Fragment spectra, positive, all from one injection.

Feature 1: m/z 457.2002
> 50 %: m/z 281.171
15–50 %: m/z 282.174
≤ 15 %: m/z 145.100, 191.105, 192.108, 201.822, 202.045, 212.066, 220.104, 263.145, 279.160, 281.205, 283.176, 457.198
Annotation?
Reads as metal adduct ion. Confidence 0.64. Retention 6.2 min. Collision energy 15.

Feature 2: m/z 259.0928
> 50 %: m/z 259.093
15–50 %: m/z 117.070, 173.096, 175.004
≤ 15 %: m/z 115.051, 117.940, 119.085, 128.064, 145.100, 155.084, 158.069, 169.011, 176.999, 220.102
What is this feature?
Tentative composition C13H16NaO4+. Another ion of the same compound would help confirm this. Retention 6.3 min. Collision energy 15.

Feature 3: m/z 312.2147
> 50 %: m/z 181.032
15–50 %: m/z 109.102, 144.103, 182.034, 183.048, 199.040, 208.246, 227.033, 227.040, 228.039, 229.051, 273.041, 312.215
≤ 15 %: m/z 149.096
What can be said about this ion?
Tentative composition C17H30NO4+. This scan alone may not settle the call. Much of the strong signal is not assigned to this ion. Retention 6.3 min. Collision energy 15.

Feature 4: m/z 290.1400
> 50 %: m/z 115.054 [C9H7+]
15–50 %: m/z 129.070 [C10H9+], 144.052, 201.054 [C12H9O3+ (loss of C4H11NO)], 202.054
≤ 15 %: m/z 116.057, 117.070 [C9H9+], 143.047, 171.044 [C11H7O2+], 172.047, 173.060 [C11H9O2+], 177.053 [C10H9O3+], 181.054, 252.100
Best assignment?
Tentative composition C16H20NO4+. Confidence 0.81. Retention 6.4 min. Collision energy 15.

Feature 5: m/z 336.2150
> 50 %: m/z 105.069 [C8H9+], 133.102 [C10H13+], 147.116 [C11H15+], 336.216 [precursor]
15–50 %: m/z 105.072, 117.069 [C9H9+], 119.086 [C9H11+], 131.086 [C10H11+], 184.055, 277.142 [C16H21O4+ (loss of C3H9N)], 281.076
≤ 15 %: m/z 129.077, 294.110, 305.940
Identity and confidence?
Ion formula C19H30NO4+; adduct and structure open. This scan alone may not settle the call. Confidence 0.97. Retention 6.4 min. Collision energy 15.

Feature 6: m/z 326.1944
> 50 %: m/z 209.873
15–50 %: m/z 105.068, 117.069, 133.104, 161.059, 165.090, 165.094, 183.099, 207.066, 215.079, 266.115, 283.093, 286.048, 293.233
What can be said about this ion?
Tentative composition C17H28NO5+. This scan alone may not settle the call. Much of the strong signal is not assigned to this ion. Retention 6.4 min. Collision energy 15.

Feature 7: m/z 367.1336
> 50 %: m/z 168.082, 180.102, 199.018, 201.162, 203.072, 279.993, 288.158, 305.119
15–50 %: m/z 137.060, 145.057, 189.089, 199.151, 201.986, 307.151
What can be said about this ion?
Not annotated. Retention 6.4 min. Collision energy 15.

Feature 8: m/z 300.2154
> 50 %: m/z 144.101 [C7H14NO2+]
15–50 %: m/z 103.076 [C5H11O2+], 123.117 [C9H15+], 129.077, 141.068, 243.159 [C13H23O4+ (loss of C3H7N)]
≤ 15 %: m/z 102.089, 115.053 [C9H7+], 143.086 [C11H11+], 145.100 [C11H13+], 159.137 [C9H19O2+], 211.085, 229.159 [C16H21O+ (loss of H9NO3)], 262.958
Identity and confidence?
Tentative composition C16H30NO4+. This scan alone may not settle the call. Confidence 0.80. Retention 6.4 min. Collision energy 15.

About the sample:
Acquired on: Waters SYNAPT G2-S
